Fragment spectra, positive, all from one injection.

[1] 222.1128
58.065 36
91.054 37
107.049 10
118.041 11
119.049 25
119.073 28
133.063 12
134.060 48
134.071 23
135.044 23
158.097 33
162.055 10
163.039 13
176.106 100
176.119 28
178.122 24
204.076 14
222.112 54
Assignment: C12H16NO3+; most likely C12H15NO3 as [M+H]+. No structure assigned. Confidence 0.98. RT 2.3 min.
Peaks: 58.065 C3H8N+ (loss of C9H8O3); 91.054 C7H7+ (loss of C5H9NO3); 107.049 C7H7O+ (loss of C5H9NO2); 118.041 C8H6O+•; 119.049 C8H7O+ (loss of C4H9NO2); 119.073 C8H9N+•; 134.060 C8H8NO+ (loss of C4H8O2); 135.044 C8H7O2+ (loss of C4H9NO); 158.097 C11H12N+ (loss of CH2O2 + H2O); 162.055 C9H8NO2+ (loss of C3H8O); 163.039 C9H7O3+ (loss of C3H9N); 178.122 C11H16NO+ (loss of CO2); 222.112 C12H16NO3+ precursor

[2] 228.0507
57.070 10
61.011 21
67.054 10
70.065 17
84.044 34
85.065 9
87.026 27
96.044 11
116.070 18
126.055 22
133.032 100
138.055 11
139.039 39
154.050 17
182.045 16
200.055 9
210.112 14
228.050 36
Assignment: Best ion formula, uncertain: C9H10NO6+. A better scan would help confirm this. RT 2.3 min.

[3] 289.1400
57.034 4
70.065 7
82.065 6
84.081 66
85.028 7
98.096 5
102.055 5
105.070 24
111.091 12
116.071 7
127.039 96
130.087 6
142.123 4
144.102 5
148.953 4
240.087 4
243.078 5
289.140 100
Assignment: The ion is C12H21N2O6+. A better scan would help confirm this. Confidence 0.96. RT 2.3 min.
Peaks: 57.034 C3H5O+; 70.065 C4H8N+; 82.065 C5H8N+; 84.081 C5H10N+; 85.028 C4H5O2+; 98.096 C6H12N+ (loss of C6H9NO6); 102.055 C4H8NO2+ (loss of C8H13NO4); 105.070 C8H9+ (loss of C4H12N2O6); 111.091 C6H11N2+ (loss of C6H10O6); 116.071 C5H10NO2+ (loss of C7H11NO4); 127.039 C6H7O3+ (loss of C6H14N2O3); 130.087 C6H12NO2+ (loss of C6H9NO4); 142.123 C8H16NO+ (loss of C4H5NO5); 144.102 C7H14NO2+ (loss of C5H7NO4); 240.087 C11H14NO5+ (loss of CH7NO); 289.140 C12H21N2O6+ precursor
Possible structures for C12H20N2O6 [M+H]+ (probability): NCCCCC(NC(=O)CCCC(=O)C(=O)O)C(=O)O (in silico) 0.08; CC(=O)NCCCC(NC(=O)CCCC(=O)O)C(=O)O (in silico) 0.03; none of these 0.89

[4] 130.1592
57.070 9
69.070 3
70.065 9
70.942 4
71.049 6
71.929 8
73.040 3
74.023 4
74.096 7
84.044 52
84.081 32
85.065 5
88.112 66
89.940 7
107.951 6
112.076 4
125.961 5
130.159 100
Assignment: Best ion formula, uncertain: C8H20N+. RT 2.3 min.

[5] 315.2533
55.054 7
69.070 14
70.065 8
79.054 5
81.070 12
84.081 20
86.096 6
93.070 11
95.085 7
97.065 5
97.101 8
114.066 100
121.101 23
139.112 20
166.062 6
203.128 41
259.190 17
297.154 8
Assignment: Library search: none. Formula: undetermined. Mass differences fit C4H8 to 259.190. Fragments with one fitting formula: 139.112 C9H15O+, 114.066 C4H8N3O+, 97.101 C7H13+, 97.065 C6H9O+, 95.085 C7H11+, 93.070 C7H9+, 86.096 C5H12N+, 84.081 C5H10N+, 81.070 C6H9+, 79.054 C6H7+, 70.065 C4H8N+, 69.070 C5H9+, 55.054 C4H7+. Possible markers: 84.081 (lysine or pipecolate immonium). RT 2.4 min.

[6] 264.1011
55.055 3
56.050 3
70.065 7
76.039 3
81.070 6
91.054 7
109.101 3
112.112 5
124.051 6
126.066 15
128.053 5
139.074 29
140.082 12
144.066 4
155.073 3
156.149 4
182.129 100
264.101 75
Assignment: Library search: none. Candidate ion formulas, none certain: C9H18N3O4S+ (91% of fragment height). Fragments with one fitting formula: 140.082 C6H10N3O+, 126.066 C5H8N3O+, 112.112 C7H14N+, 91.054 C7H7+, 81.070 C6H9+, 70.065 C4H8N+. RT 2.4 min.

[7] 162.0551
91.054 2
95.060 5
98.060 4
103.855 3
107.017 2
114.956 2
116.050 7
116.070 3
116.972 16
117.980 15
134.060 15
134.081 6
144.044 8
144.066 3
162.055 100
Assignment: C9H8NO2+; most likely C9H7NO2 as [M+H]+. No structure assigned. RT 2.4 min.

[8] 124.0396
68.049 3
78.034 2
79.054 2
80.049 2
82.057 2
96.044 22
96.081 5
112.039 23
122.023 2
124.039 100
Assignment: C6H6NO2+; most likely C6H5NO2 as [M+H]+. No structure assigned. Confidence 0.79. RT 2.4 min.
Peaks: 68.049 C4H6N+ (loss of C2O2); 78.034 C5H4N+ (loss of CH2O2); 80.049 C5H6N+ (loss of CO2); 96.044 C5H6NO+ (loss of CO); 124.039 C6H6NO2+ precursor

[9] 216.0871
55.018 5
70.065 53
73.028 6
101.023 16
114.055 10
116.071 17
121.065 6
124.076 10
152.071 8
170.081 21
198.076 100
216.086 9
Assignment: Likely Succinyl-L-proline, O=C(O)CCC(=O)N1CCCC1C(=O)O (C9H13NO5, [M+H]+). Confidence 0.78. RT 2.5 min.
Peaks: 55.018 C3H3O+ (loss of C6H11NO4); 70.065 C4H8N+ pyrrolinium (proline/pyrrolidine immonium); 73.028 C3H5O2+ (loss of C6H9NO3); 101.023 C4H5O3+ (loss of C5H9NO2); 114.055 C5H8NO2+ (loss of C4H6O3); 116.071 C5H10NO2+ (loss of C4H4O3); 121.065 C8H9O+ (loss of CH5NO4); 124.076 C7H10NO+ (loss of C2H4O4); 152.071 C8H10NO2+ (loss of CH2O2 + H2O); 170.081 C8H12NO3+ (loss of CH2O2); 198.076 C9H12NO4+ (loss of H2O); 216.086 C9H14NO5+ precursor
Possible structures for C9H13NO5 [M+H]+ (probability): Succinyl-L-proline, O=C(O)CCC(=O)N1CCCC1C(=O)O 0.78; none of these 0.22

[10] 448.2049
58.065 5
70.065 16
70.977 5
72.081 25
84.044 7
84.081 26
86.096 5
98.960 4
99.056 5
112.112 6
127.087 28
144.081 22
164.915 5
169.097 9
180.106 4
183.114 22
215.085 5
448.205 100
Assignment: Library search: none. Formula: undetermined. Fragments with one fitting formula: 144.081 C10H10N+, 127.087 C6H11N2O+, 112.112 C7H14N+, 99.056 C4H7N2O+, 86.096 C5H12N+, 84.081 C5H10N+, 84.044 C4H6NO+, 72.081 C4H10N+, 70.065 C4H8N+, 58.065 C3H8N+. Possible markers: 86.096 (leucine or isoleucine immonium), 84.081 (lysine or pipecolate immonium), 84.044 (glutamate or glutamine fragment). RT 2.5 min.

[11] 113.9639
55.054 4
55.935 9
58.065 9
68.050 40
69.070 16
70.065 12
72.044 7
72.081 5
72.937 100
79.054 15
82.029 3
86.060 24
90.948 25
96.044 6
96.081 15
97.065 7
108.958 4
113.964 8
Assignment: Probably not a sample metabolite as such: iron adduct ion, FeC2H4NO+. Confidence 0.97. RT 2.6 min.

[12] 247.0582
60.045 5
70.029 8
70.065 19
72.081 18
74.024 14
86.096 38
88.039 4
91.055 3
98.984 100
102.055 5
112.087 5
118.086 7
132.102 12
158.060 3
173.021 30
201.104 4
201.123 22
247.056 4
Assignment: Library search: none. Formula: undetermined. Fragments with one fitting formula: 118.086 C5H12NO2+, 112.087 C5H10N3+, 102.055 C4H8NO2+, 86.096 C5H12N+, 74.024 C2H4NO2+, 72.081 C4H10N+, 70.065 C4H8N+, 70.029 C3H4NO+. Possible markers: 86.096 (leucine or isoleucine immonium), 70.065 (proline immonium). RT 2.6 min.

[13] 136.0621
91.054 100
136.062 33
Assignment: The ion is C5H6N5+. Much of the strong signal is not assigned to this ion. RT 2.6 min.

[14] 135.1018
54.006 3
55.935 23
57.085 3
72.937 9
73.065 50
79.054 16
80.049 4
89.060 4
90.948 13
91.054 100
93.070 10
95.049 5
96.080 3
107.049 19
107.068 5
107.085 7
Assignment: The ion is C6H15O3+. Much of the strong signal is not assigned to this ion. RT 2.6 min.

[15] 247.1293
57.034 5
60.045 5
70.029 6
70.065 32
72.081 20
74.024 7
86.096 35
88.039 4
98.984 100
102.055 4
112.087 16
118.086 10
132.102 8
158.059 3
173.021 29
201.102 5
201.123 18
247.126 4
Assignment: The ion is C10H19N2O5+. A better scan would help confirm this. Much of the strong signal is not assigned to this ion. RT 2.7 min.

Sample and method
Species: Mus musculus
Mass spectrometer: Q Exactive
This injection: strain: C57BL/6J; method: Q Exactive; material: feces
Title: Hyperglycemic Gut Antibiotic Resilience
